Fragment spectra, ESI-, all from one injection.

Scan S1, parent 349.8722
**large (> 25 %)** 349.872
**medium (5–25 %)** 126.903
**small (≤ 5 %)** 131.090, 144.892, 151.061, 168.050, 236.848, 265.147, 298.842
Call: Likely inorganic or metal-containing ion. A better scan would help confirm this. tR 984 s. Energy setting: 25.

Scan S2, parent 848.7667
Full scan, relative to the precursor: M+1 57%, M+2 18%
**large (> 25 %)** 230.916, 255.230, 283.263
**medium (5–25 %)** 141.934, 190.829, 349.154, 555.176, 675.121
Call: Best ion formula, uncertain: C53H102NO6-. tR 984 s. Energy setting: 25.
Peak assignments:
- m/z 283.263 C18H35O2-
- m/z 255.230 C16H31O2-

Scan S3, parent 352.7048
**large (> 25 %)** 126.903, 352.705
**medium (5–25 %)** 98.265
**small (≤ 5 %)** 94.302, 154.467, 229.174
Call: Likely inorganic or metal-containing ion. A better scan would help confirm this. tR 984 s. Energy setting: 25.

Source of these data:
Source: Mus musculus
MS platform: Thermo Q Exactive Plus Orbitrap
Preparation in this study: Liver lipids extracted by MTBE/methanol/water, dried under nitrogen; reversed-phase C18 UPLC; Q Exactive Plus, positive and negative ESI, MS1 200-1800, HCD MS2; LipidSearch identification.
Method: negative mode, reversed phase C18
Genotype: LBP overexpression knock-in (LBP KI/KI)
Treatment: high-fat diet
Material: liver
Time: 16 weeks
Study: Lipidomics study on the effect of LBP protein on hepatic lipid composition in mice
